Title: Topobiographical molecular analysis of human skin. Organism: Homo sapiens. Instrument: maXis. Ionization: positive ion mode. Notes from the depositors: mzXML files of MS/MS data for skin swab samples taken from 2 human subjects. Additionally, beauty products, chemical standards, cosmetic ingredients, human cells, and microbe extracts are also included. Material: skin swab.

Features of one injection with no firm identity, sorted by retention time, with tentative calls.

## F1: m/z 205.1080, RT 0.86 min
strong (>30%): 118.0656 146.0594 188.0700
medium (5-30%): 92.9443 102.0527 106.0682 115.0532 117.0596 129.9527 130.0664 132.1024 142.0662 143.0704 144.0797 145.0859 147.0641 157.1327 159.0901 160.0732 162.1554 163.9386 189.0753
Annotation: Ion formula probably C10H13N4O+. This ion alone may not settle the call.

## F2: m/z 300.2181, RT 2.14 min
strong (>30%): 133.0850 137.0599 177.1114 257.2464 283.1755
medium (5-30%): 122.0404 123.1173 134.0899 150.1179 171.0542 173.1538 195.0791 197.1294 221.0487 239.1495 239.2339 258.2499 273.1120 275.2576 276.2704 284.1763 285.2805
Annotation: Ion formula probably C16H30NO4+.

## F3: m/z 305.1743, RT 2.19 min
strong (>30%): 137.0603 [C8H9O2+ loss of C10H16O2]
medium (5-30%): 94.0407 138.0627 151.0361 155.1256 241.0868
weak (<5%): 215.0947 273.1103
Annotation: C18H25O4+; most likely C18H24O4 as [M+H]+. No structure assigned. Estimated probability 0.83.

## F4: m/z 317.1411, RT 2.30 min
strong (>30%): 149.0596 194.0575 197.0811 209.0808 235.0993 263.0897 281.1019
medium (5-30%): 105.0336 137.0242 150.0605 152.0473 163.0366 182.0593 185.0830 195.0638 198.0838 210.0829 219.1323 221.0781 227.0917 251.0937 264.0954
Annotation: Likely calcium adduct ion: CaC15H26O3Na+. Estimated probability 0.64.

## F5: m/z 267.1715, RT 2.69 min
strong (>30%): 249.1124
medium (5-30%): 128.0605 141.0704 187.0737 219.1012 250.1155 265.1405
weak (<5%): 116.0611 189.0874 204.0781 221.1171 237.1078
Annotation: Likely calcium adduct ion: CaC13H27N2O+. Estimated probability 0.50.

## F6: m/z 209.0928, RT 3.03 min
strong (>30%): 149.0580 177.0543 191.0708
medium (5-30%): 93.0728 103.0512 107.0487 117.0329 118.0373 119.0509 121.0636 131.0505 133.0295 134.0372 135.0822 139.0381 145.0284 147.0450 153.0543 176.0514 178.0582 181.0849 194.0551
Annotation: Ion formula probably C10H13N2O3+. A better scan would help confirm this.

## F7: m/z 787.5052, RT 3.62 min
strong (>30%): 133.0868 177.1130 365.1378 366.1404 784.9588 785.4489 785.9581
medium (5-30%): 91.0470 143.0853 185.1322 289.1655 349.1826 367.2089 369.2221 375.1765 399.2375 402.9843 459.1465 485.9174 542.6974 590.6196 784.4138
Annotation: Ion formula probably C36H76NaO16+. This ion alone may not settle the call.

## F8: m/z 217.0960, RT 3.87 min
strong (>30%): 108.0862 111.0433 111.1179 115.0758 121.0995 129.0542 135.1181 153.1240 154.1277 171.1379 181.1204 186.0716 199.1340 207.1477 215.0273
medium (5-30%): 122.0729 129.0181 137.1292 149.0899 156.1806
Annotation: Ion formula probably C10H14N2NaO2+. This ion alone may not settle the call.

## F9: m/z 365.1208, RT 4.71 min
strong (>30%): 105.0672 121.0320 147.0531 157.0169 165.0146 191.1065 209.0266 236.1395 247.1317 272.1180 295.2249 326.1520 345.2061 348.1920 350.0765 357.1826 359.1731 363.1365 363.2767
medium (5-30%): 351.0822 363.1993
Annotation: Ion formula probably C16H22NaO8+. This ion alone may not settle the call.

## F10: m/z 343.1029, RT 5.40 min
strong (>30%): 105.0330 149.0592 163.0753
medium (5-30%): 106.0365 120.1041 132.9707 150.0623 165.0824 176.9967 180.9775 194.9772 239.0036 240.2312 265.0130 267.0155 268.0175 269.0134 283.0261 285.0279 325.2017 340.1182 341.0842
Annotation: Likely calcium adduct ion: CaC18H23O2S+. Estimated probability 0.55.

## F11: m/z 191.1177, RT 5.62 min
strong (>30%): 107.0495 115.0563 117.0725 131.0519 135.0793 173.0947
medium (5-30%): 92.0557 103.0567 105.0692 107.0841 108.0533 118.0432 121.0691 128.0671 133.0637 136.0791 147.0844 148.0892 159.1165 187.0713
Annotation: Ion formula probably C11H15N2O+. A better scan would help confirm this.

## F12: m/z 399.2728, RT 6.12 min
strong (>30%): 199.0729 [C13H11O2+] 299.1605
medium (5-30%): 98.9831 115.8480 163.0756 [C10H11O2+] 170.9996 188.0325 190.1650 200.0737 225.0900 227.1978 [C14H27O2+ loss of C8H12O4] 229.9873 243.1009 271.1252 277.2087 299.9958 301.1725 353.0913 358.1715 383.2808
weak (<5%): 143.0105 178.1191
Annotation: Ion formula probably C22H39O6+. This ion alone may not settle the call. Estimated probability 0.53.

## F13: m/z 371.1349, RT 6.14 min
strong (>30%): 105.0330 [C7H5O+] 163.0750 [C10H11O2+]
medium (5-30%): 134.9844 196.9721 198.9862 221.9868 233.2309 264.0001 268.2673 269.2690 283.2694 295.2318 309.0948 [C15H17O7+ loss of C2H6O2] 310.0965 311.0970 313.0579 342.6936 355.2845 361.8723 368.1482 369.1443 369.2709
Annotation: Ion formula probably C17H23O9+. Estimated probability 0.58.

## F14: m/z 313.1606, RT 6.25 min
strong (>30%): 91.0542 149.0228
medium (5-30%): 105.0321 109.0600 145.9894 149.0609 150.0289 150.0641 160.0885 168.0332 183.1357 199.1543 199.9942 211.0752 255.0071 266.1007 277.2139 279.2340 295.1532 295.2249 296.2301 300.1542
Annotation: Ion formula probably C14H26NaO6+. The call may need more than this one scan.

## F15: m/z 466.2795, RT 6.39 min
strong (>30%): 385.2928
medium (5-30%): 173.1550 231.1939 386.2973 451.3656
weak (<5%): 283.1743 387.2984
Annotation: Ion formula probably C25H40NO7+. This ion alone may not settle the call. Much of the strong signal is not assigned to this ion.

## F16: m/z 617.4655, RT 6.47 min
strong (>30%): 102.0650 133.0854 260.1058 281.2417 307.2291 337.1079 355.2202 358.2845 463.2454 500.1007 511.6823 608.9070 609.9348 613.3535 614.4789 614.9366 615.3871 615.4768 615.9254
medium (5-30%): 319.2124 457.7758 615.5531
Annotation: Ion formula probably C36H64NaO6+. The selected precursor is its M+2 isotope peak.

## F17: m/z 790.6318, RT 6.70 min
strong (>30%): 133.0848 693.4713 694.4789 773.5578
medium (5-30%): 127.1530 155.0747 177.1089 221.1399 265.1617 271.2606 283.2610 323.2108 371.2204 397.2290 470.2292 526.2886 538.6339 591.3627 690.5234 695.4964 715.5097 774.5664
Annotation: Ion formula probably C44H89NO8P+.

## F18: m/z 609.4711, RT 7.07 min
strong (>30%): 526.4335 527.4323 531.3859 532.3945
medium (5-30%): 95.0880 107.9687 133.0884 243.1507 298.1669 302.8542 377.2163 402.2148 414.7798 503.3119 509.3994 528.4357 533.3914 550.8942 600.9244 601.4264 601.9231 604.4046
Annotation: Ion formula probably C34H66NaO7+. This ion alone may not settle the call.

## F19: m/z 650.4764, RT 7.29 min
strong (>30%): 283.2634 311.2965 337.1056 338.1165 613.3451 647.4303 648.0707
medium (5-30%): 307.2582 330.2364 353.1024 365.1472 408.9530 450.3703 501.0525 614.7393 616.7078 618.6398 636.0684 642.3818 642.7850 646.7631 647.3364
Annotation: Ion formula probably C32H69NNaO10+. This ion alone may not settle the call.

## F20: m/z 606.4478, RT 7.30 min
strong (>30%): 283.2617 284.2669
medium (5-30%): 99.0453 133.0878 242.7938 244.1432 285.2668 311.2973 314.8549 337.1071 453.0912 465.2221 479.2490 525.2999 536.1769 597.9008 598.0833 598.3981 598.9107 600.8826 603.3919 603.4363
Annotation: Ion formula probably C30H65NNaO9+. This ion alone may not settle the call.

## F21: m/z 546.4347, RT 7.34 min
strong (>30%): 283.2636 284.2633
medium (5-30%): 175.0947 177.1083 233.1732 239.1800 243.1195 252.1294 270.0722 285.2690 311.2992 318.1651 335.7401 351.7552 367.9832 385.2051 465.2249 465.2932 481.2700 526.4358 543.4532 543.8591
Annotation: Ion formula probably C30H60NO7+.

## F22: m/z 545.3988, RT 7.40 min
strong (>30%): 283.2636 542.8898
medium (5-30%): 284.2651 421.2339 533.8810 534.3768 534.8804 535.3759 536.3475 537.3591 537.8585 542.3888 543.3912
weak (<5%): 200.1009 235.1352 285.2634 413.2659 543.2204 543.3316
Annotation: Ion formula probably C28H58NaO8+. This ion alone may not settle the call.
